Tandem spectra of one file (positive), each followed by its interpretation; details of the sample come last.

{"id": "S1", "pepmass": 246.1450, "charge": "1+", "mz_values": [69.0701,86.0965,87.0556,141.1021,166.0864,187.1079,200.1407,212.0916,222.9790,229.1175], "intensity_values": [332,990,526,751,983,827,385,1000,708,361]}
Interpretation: Likely formula C10H19N3O4 ([M+H]+, ion C10H20N3O4+). Confidence 0.96. It comes off at 0.6 min.
Structure candidates for C10H19N3O4 [M+H]+, most likely first: Asparaginyl-Isoleucine, CCC(C)C(NC(=O)C(N)CC(N)=O)C(=O)O 0.11; Asn-Leu, CC(C)CC(NC(=O)C(N)CC(N)=O)C(=O)O 0.05; something else 0.84
Fragment ions: m/z 69.0701 C5H9+; m/z 86.0965 C5H12N+; m/z 87.0556 C3H7N2O+; m/z 141.1021 C7H13N2O+; m/z 166.0864 C9H12NO2+; m/z 187.1079 C8H15N2O3+; m/z 229.1175 C10H17N2O4+

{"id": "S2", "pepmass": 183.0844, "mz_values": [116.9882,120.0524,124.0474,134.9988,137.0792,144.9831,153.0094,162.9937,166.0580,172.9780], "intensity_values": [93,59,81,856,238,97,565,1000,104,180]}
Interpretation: Mass differences fit NH3 to 166.0580, CH2O2 to 137.0792. It comes off at 0.4 min.

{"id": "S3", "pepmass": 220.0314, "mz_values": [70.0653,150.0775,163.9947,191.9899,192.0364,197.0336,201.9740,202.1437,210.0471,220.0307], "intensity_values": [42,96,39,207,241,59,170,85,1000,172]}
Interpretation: Mass differences fit CO to 192.0364. It comes off at 0.4 min.

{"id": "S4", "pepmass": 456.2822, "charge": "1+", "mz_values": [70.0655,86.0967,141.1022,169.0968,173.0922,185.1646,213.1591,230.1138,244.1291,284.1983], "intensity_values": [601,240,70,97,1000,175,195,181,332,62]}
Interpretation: Tentative composition C21H38N5O6+. Confidence 0.65. It comes off at 1.8 min.
Fragment ions: m/z 70.0655 C4H8N+; m/z 86.0967 C5H12N+; m/z 141.1022 C7H13N2O+; m/z 169.0968 C8H13N2O2+; m/z 173.0922 C7H13N2O3+; m/z 185.1646 C10H21N2O+; m/z 213.1591 C11H21N2O2+; m/z 230.1138 C9H16N3O4+; m/z 244.1291 C10H18N3O4+

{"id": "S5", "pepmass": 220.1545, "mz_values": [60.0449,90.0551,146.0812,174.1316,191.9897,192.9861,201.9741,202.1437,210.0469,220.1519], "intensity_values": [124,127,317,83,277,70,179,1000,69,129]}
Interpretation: Likely formula C10H21NO4 ([M+H]+, ion C10H22NO4+). This scan alone may not settle the call. Confidence 0.90. It comes off at 0.6 min.
Fragment ions: m/z 60.0449 C2H6NO+; m/z 90.0551 C3H8NO2+; m/z 146.0812 C6H12NO3+; m/z 202.1437 C10H20NO3+; m/z 220.1519 C10H22NO4+ precursor

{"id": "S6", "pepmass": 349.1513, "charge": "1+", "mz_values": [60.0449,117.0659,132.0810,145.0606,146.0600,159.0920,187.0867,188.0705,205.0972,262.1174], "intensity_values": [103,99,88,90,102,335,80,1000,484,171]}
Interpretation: Tentative composition C16H21N4O5+. Confidence 0.65. It comes off at 1.9 min.
Structure candidates for C16H20N4O5 [M+H]+, most likely first: NC(CO)C(=O)NCC(=O)NC(Cc1c[nH]c2ccccc12)C(=O)O 0.13; NCC(=O)NC(CO)C(=O)NC(Cc1c[nH]c2ccccc12)C(=O)O 0.04; something else 0.83
Fragment ions: m/z 60.0449 C2H6NO+; m/z 117.0659 C4H9N2O2+; m/z 132.0810 C9H10N+; m/z 145.0606 C5H9N2O3+; m/z 146.0600 C9H8NO+; m/z 159.0920 C10H11N2+; m/z 187.0867 C11H11N2O+; m/z 188.0705 C11H10NO2+; m/z 205.0972 C11H13N2O2+

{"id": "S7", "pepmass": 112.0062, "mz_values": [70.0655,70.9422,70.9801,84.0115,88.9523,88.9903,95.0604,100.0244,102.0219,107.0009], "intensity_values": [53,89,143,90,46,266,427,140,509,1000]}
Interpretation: Unassigned. It comes off at 1.8 min.

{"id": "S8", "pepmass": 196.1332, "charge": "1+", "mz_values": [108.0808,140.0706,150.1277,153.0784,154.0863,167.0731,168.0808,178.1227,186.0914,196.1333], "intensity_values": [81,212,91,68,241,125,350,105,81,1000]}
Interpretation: Composition C11H18NO2+; not identified further. Confidence 1.00. It comes off at 2.0 min.
Fragment ions: m/z 108.0808 C7H10N+; m/z 140.0706 C7H10NO2+; m/z 150.1277 C10H16N+; m/z 153.0784 C8H11NO2+•; m/z 154.0863 C8H12NO2+; m/z 178.1227 C11H16NO+; m/z 196.1333 C11H18NO2+ precursor

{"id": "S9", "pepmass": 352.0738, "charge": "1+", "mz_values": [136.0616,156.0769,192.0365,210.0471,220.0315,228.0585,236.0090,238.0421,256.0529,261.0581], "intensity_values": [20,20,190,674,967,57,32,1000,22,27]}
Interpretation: Mass differences fit C5H8O4 to 220.0315. It comes off at 0.4 min.

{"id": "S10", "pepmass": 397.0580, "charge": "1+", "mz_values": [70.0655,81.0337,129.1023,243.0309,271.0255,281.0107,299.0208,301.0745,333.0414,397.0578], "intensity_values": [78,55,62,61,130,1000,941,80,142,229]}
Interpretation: Mass differences fit CH2O2 + H2O to 333.0414. Fragments with one fitting formula: 129.1023 C6H13N2O+, 81.0337 C5H5O+, 70.0655 C4H8N+. Candidate ion formulas, none certain: C15H15Cl2N6O3+, score 0.22; C20H14ClN2O5+, score 0.15. It comes off at 0.5 min.

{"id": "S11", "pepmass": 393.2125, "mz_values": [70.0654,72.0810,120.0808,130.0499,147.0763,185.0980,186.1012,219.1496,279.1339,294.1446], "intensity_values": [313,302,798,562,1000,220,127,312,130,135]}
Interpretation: Tentatively Val-Phe-Gln, CC(C)C(N)C(=O)NC(Cc1ccccc1)C(=O)NC(CCC(N)=O)C(=O)O or a related isomer (C19H28N4O5, [M+H]+). Confidence 0.52. It comes off at 0.8 min.
Structure candidates for C19H28N4O5 [M+H]+, most likely first: Val-Phe-Gln, CC(C)C(N)C(=O)NC(Cc1ccccc1)C(=O)NC(CCC(N)=O)C(=O)O 0.38; Phe-Val-Gln, CC(C)C(NC(=O)C(N)Cc1ccccc1)C(=O)NC(CCC(N)=O)C(=O)O 0.10; something else 0.52
Fragment ions: m/z 70.0654 C4H8N+; m/z 72.0810 C4H10N+; m/z 120.0808 C8H10N+; m/z 130.0499 C5H8NO3+; m/z 147.0763 C5H11N2O3+; m/z 219.1496 C13H19N2O+; m/z 279.1339 C14H19N2O4+; m/z 294.1446 C14H20N3O4+

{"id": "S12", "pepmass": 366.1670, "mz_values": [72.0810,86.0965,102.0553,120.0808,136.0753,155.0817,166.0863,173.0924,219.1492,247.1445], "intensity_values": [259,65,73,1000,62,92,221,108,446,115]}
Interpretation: Tentatively Glu-Ala-Phe, CC(NC(=O)C(N)CCC(=O)O)C(=O)NC(Cc1ccccc1)C(=O)O or a related isomer (C17H23N3O6, [M+H]+). Confidence 0.52. It comes off at 1.7 min.
Structure candidates for C17H23N3O6 [M+H]+, most likely first: Glu-Ala-Phe, CC(NC(=O)C(N)CCC(=O)O)C(=O)NC(Cc1ccccc1)C(=O)O 0.42; something else 0.58
Fragment ions: m/z 72.0810 C4H10N+; m/z 86.0965 C5H12N+; m/z 102.0553 C4H8NO2+; m/z 120.0808 C8H10N+; m/z 136.0753 C8H10NO+; m/z 155.0817 C7H11N2O2+; m/z 166.0863 C9H12NO2+; m/z 173.0924 C7H13N2O3+; m/z 219.1492 C13H19N2O+; m/z 247.1445 C14H19N2O2+

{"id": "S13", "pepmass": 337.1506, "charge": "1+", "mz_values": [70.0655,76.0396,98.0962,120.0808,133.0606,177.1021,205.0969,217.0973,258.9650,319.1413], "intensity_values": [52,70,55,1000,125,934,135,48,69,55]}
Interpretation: Tentatively NCC(=O)NC(Cc1ccccc1)C(=O)NCC(=O)NCC(=O)O or a related isomer (C15H20N4O5, [M+H]+). Confidence 0.68. It comes off at 0.8 min.
Structure candidates for C15H20N4O5 [M+H]+, most likely first: NCC(=O)NC(Cc1ccccc1)C(=O)NCC(=O)NCC(=O)O 0.68; something else 0.32
Fragment ions: m/z 70.0655 C4H8N+; m/z 76.0396 C2H6NO2+; m/z 98.0962 C6H12N+; m/z 120.0808 C8H10N+; m/z 133.0606 C4H9N2O3+; m/z 177.1021 C10H13N2O+; m/z 205.0969 C11H13N2O2+; m/z 217.0973 C12H13N2O2+

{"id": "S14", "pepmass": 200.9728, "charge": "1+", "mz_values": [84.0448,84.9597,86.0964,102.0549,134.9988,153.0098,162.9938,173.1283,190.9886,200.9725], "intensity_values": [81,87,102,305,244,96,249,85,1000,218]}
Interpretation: Reads as calcium adduct ion (CaC8H3NO3+). This scan alone may not settle the call. Confidence 0.91. It comes off at 1.0 min.

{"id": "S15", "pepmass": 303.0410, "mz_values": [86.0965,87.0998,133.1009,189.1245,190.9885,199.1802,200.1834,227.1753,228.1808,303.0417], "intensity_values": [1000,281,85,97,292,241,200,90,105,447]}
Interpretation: Fragments with one fitting formula: 86.0965 C5H12N+. Possible markers: 86.0965 (leucine or isoleucine immonium). Candidate ion formulas, none certain: C11H13Cl2N4O2+, score 0.12. It comes off at 1.2 min.

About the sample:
Source given for the study: environmental samples
Instrument: Q Exactive
Run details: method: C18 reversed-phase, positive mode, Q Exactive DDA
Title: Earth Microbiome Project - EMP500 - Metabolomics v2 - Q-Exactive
